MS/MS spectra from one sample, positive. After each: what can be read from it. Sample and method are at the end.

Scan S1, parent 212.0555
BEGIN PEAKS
166.0499 [100] C8H8NO3+ (loss of CH2O2)
194.0448 [76] C9H8NO4+ (loss of H2O)
110.0604 [32] C6H8NO+ (loss of C3H2O4)
95.0496 [19] C6H7O+ (loss of C3H3NO4)
138.0550 [14] C7H8NO2+ (loss of C2H2O3)
123.0443 [13] C7H7O2+ (loss of C2H3NO3)
122.0602 [13] C7H8NO+ (loss of C2H2O4)
167.0535 [11]
195.0484 [10]
151.0264 [7]
149.0472 [5]
98.9759 [4]
116.9862 [3]
178.0498 [3]
END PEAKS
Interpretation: [M+H]+ of C9H9NO5, probably DIMBOA, COc1ccc2c(c1)OC(O)C(=O)N2O. Class: Benzoxazines. (p = 0.79). Retention 105 s.
Ranked candidates for C9H9NO5 [M+H]+: DIMBOA, COc1ccc2c(c1)OC(O)C(=O)N2O 0.79; not listed 0.21

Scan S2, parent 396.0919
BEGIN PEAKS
185.0420 [100] C6H10NaO5+
206.0448 [73] C10H8NO4+ (loss of C5H11NaO6)
231.0513 [41] C9H11O7+ (loss of C6H8NNaO3)
163.0413 [37]
396.0893 [35] precursor
153.1273 [17] C10H17O+
203.0526 [17] C6H12NaO6+ (loss of C9H7NO4)
178.0499 [13] C9H8NO3+
177.0546 [12] C10H9O3+
207.0484 [11]
145.0307 [9]
166.0883 [8]
186.0488 [7]
182.0837 [7]
END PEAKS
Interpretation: [M+Na]+ of C15H19NO10; a weak lead is DIMBOA + O-Hex, COc1ccc2c(c1)OC(OC1OC(CO)C(O)C(O)C1O)C(=O)N2O or something close to it. A better scan would help confirm this. (p = 0.53). Retention 105 s.
Ranked candidates for C15H19NO10 [M+Na]+: DIMBOA + O-Hex, COc1ccc2c(c1)OC(OC1OC(CO)C(O)C(O)C1O)C(=O)N2O 0.53; not listed 0.47

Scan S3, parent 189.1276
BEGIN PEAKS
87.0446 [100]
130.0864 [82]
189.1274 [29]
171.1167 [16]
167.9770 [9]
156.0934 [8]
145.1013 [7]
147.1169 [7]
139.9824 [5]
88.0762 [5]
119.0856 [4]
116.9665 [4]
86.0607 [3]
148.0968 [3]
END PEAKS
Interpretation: Tentative composition C13H17O+. May be an in-source fragment. Some main peaks are unassigned, so the spectrum may be mixed. Retention 106 s.

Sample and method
Sample origin: Zea mays
MS platform: Q-Exactive
Sample: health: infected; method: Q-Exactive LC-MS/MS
Title: 3D-Maize I
Repository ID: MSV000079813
